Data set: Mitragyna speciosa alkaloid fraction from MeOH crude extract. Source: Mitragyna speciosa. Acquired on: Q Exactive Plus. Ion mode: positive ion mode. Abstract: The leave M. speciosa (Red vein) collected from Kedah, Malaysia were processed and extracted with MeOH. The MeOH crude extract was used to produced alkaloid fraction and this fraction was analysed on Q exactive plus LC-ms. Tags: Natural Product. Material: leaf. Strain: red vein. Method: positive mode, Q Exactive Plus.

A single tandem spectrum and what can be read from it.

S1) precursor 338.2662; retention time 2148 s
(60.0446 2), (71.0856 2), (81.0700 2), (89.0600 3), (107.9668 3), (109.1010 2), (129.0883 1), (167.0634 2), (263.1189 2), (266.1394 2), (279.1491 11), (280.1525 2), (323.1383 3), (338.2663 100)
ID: Composition C18H37NNaO3+; not identified further. Another ion of the same compound would help confirm this.
